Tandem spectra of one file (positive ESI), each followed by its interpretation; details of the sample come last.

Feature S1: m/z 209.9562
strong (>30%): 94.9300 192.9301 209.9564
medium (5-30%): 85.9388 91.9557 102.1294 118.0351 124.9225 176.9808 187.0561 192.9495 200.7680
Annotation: Likely inorganic or metal-containing ion. Estimated probability 0.80. Eluted at 189 s.

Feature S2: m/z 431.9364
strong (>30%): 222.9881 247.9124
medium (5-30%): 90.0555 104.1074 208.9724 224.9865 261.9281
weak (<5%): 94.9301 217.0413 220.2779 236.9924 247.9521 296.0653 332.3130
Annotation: By mass alone: 104.1074 C5H14NO+, 90.0555 C3H8NO2+. No confident formula. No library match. Eluted at 194 s.

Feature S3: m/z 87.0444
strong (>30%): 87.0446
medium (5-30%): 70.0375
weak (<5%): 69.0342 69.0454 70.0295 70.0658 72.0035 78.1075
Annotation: Mass differences fit H2O to 69.0342. By mass alone: 69.0342 C4H5O+. No confident formula. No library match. Eluted at 197 s.

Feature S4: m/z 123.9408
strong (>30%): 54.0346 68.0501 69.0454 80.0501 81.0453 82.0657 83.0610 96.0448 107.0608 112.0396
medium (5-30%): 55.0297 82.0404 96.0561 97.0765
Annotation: No confident formula. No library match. Eluted at 226 s.

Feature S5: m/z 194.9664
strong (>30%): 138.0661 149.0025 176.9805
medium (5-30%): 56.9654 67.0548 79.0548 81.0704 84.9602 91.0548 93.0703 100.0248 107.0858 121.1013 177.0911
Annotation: No confident formula. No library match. Eluted at 251 s.

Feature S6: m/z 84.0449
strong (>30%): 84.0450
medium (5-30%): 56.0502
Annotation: Ion formula probably C4H6NO+. Estimated probability 0.83. Eluted at 223 s.
Annotated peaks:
  84.0450: C4H6NO+ (precursor)
  56.0502: C3H6N+ (CO lost)

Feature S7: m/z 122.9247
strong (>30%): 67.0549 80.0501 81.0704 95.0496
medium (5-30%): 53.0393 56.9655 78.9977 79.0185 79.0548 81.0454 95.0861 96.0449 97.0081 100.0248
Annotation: No confident formula. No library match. Eluted at 266 s.

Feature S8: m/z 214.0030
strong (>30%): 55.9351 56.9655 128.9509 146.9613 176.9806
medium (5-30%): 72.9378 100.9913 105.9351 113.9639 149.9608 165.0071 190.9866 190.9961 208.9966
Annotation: Likely inorganic or metal-containing ion. Estimated probability 0.80. Eluted at 229 s.

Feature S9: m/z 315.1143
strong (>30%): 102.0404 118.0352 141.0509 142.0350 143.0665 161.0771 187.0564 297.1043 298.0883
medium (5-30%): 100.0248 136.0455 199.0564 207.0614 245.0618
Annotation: Mass differences fit NH3 to 298.0883, H2O to 297.1043. No confident formula. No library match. Eluted at 192 s.

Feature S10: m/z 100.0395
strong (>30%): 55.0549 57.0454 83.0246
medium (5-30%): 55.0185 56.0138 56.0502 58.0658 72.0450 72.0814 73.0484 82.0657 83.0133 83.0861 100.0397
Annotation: Ion formula probably C4H6NO2+. The call may need more than this one scan. Eluted at 204 s.

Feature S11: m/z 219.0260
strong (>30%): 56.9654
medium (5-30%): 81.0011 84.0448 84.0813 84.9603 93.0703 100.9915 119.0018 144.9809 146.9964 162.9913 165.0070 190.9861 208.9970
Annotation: No confident formula. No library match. Eluted at 212 s.

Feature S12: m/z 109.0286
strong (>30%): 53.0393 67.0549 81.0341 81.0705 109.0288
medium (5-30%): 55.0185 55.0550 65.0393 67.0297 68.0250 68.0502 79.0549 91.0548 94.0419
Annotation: Ion formula probably C6H5O2+. Estimated probability 0.76. Eluted at 212 s.
Annotated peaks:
  109.0288: C6H5O2+ (precursor)
  81.0341: C5H5O+ (CO lost)
  65.0393: C5H5+ (CO2 lost)
  55.0185: C3H3O+ (C3H2O lost)
  53.0393: C4H5+ (C2O2 lost)

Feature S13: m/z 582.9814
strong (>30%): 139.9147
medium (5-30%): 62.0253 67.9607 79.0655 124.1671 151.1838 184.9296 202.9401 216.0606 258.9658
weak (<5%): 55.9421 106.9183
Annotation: Likely inorganic or metal-containing ion. Estimated probability 0.65. Eluted at 207 s.

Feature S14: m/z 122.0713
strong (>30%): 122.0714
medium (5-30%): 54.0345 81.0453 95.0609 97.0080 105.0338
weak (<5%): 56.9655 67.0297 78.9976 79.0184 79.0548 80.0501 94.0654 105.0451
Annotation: Mass differences fit NH3 to 105.0451, HCN to 95.0609. By mass alone: 105.0451 C6H5N2+, 95.0609 C5H7N2+, 94.0654 C6H8N+, 81.0453 C4H5N2+, 80.0501 C5H6N+, 79.0548 C6H7+, 79.0184 C5H3O+, 67.0297 C3H3N2+, 54.0345 C3H4N+. No confident formula. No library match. Eluted at 223 s.

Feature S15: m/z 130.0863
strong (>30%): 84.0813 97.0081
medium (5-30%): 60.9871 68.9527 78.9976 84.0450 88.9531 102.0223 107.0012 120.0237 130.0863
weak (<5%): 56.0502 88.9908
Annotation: The ion is C6H12NO2+. Much of the strong signal is not assigned to this ion. Eluted at 274 s.

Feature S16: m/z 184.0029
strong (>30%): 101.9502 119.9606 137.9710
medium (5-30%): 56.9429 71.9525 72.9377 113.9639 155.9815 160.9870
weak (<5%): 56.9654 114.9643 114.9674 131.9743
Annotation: Likely inorganic or metal-containing ion. Estimated probability 0.80. Eluted at 226 s.

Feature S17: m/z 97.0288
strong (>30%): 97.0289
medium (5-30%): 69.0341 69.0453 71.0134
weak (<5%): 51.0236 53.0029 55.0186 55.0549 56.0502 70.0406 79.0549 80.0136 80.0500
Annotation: Mass differences fit CO to 69.0341. By mass alone: 71.0134 C3H3O2+, 69.0341 C4H5O+, 55.0186 C3H3O+, 51.0236 C4H3+. No confident formula. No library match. Eluted at 212 s.

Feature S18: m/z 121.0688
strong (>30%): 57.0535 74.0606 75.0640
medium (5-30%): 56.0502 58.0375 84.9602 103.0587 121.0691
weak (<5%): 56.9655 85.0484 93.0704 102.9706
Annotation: The ion is C4H10NO3+. What was isolated is the M+1 isotope of that ion. Eluted at 193 s.

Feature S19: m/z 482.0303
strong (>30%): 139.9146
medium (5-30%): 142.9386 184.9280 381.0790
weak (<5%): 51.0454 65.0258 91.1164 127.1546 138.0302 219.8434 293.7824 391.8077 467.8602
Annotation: Likely inorganic or metal-containing ion. Estimated probability 0.80. Eluted at 228 s.

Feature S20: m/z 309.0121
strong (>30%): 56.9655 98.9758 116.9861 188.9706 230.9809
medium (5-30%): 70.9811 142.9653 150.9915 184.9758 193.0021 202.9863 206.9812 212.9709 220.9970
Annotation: Likely inorganic or metal-containing ion. Estimated probability 0.80. Eluted at 275 s.

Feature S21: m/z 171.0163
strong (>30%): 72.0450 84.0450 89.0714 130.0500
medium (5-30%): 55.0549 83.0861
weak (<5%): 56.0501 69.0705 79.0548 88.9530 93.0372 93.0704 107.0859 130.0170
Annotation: No confident formula. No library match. Eluted at 196 s.

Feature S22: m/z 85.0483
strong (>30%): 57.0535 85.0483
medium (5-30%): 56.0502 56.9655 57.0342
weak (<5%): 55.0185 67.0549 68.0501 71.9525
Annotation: Mass differences fit CO to 57.0535. No confident formula. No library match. Eluted at 194 s.

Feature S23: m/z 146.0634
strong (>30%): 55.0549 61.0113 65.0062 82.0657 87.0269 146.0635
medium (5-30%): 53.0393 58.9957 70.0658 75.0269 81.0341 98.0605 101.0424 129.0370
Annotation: [M+H]+ of C6H11NOS; a weak lead is 5-methylsulfinylpentyl nitrile, C[S+]([O-])CCCCC#N or something close to it. Estimated probability 0.51. Eluted at 272 s.
Annotated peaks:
  146.0635: C6H12NOS+ (precursor)
  129.0370: C6H9OS+ (NH3 lost)
  101.0424: C5H9S+ (CH3NO lost)
  98.0605: C5H8NO+ (CH4S lost)
  87.0269: C4H7S+ (C2H5NO lost)
  82.0657: C5H8N+ (CH4OS lost)
  81.0341: C5H5O+ (CH7NS lost)
  75.0269: C3H7S+ (C3H5NO lost)
  70.0658: C4H8N+ (C2H4OS lost)
  65.0062: CH5OS+ (C5H7N lost)
  61.0113: C2H5S+ (C4H7NO lost)
  58.9957: C2H3S+ (C4H9NO lost)
  55.0549: C4H7+ (C2H5NOS lost)
  53.0393: C4H5+ (C2H7NOS lost)
Chance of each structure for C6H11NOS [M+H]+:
  5-methylsulfinylpentyl nitrile, C[S+]([O-])CCCCC#N, p=39%
  none of these, p=61%

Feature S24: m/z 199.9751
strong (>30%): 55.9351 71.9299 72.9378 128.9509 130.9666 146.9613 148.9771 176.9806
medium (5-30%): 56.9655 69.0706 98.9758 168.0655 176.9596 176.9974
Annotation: Likely inorganic or metal-containing ion. Estimated probability 0.80. Eluted at 231 s.

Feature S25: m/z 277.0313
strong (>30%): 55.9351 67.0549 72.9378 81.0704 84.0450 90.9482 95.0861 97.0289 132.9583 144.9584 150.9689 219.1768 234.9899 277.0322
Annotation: By mass alone: 97.0289 C5H5O2+, 67.0549 C5H7+. No confident formula. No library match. Eluted at 210 s.

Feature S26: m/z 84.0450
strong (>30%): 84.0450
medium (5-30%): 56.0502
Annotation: Ion formula probably C4H6NO+. Estimated probability 0.83. Eluted at 261 s.
Annotated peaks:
  84.0450: C4H6NO+ (precursor)
  56.0502: C3H6N+ (CO lost)

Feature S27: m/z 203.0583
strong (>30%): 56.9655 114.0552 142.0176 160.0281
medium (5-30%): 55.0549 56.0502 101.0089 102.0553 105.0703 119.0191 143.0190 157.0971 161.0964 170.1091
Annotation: By mass alone: 114.0552 C5H8NO2+, 102.0553 C4H8NO2+, 56.0502 C3H6N+, 55.0549 C4H7+. No confident formula. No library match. Eluted at 195 s.

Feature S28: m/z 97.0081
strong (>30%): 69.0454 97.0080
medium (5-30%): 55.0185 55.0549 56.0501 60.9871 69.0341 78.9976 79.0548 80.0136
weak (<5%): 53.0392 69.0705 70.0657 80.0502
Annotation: Mass differences fit H2O to 78.9976, 2 H2O to 60.9871. No confident formula. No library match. Eluted at 276 s.

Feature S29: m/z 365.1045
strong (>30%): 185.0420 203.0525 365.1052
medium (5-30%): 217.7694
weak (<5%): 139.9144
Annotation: Ion C12H22NaO11+, likely [M+Na]+ of C12H22O11; structure open. Estimated probability 0.82. Eluted at 218 s.
Annotated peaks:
  365.1052: C12H22NaO11+ (precursor)
  203.0525: C6H12NaO6+
  185.0420: C6H10NaO5+

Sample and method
Organism or sample type: Arabidopsis thaliana
MS platform: Q Exactive
Preparation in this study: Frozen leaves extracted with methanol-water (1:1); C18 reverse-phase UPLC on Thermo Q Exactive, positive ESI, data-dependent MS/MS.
Setting: far-red enriched light
Time: 3 h after wounding
Treatment: wounding
Material: leaves
Method: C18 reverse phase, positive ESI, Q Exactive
Extract: methanol-water (1:1)
Genotype: wild type (Col)
Title: Athaliana WT mutant 0-6h positive mode
Accession: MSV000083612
